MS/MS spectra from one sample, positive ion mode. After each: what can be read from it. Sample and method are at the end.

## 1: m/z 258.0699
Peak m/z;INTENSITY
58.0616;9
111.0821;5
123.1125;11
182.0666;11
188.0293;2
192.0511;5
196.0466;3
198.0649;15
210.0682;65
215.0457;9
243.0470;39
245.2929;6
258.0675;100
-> Ion formula C13H12N3OS+; adduct and structure open. This scan alone may not settle the call. Retention 23.2 min.

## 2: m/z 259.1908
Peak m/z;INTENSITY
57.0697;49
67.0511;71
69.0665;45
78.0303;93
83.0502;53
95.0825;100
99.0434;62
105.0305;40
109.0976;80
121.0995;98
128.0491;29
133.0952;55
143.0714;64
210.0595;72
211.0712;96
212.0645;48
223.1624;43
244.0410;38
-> Tentative composition C14H27O4+. This scan alone may not settle the call. Retention 23.2 min.

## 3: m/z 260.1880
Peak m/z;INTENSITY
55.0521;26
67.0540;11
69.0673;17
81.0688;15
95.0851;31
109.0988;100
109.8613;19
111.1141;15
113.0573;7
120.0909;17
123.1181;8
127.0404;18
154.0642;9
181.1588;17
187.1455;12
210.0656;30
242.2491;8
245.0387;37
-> Tentative composition C13H26NO4+. This scan alone may not settle the call. Much of the strong signal is not assigned to this ion. Retention 23.2 min.

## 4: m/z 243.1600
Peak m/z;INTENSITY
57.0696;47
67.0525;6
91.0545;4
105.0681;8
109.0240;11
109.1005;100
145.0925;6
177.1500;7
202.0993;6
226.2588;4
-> Ion C13H23O4+, likely [M+H]+ of C13H22O4; structure open. This scan alone may not settle the call. Estimated probability 0.89. Retention 23.3 min.

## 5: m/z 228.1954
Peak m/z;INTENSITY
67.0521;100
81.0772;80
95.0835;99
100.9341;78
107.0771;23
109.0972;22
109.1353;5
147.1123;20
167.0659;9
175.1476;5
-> Tentative composition C13H26NO2+. This scan alone may not settle the call. Much of the strong signal is not assigned to this ion. Retention 23.3 min.

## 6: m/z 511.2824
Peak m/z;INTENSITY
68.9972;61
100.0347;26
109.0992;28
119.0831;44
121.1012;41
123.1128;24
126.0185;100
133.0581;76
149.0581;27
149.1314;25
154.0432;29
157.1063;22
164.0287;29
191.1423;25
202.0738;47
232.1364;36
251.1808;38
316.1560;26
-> No confident match or formula. Retention 23.3 min.

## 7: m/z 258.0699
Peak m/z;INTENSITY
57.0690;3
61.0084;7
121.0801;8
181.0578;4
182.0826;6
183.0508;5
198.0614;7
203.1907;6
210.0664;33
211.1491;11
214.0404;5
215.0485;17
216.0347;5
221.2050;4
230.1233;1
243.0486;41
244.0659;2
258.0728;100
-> Neutral losses: CH4S to 210.0664. Small ions: 57.0690 C4H9+. Retention 23.4 min.

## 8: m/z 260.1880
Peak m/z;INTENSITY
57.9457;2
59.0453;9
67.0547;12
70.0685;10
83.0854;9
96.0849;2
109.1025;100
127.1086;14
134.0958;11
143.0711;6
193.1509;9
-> Tentative formulas, best first: C13H26NO4+ 0.27. Small ions: 109.1025 C8H13+, 83.0854 C6H11+, 67.0547 C5H7+. Retention 23.5 min.

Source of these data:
Organism or sample type: Nocardia sp.
MS platform: 6530A Q-TOF LC/MS
Preparation in this study: Bacterial extracts at 300 ng/uL, 2 uL injection, reverse phase C18 LC, positive electrospray ionization on an Agilent 6530A Q-TOF.
Latitude and longitude as deposited: 26.59 N, 102.03 W
Strain: CC227C
Title: Mexican Actinobacterial Isolates
Tags: Streptomyces, Nocardia, Natural products
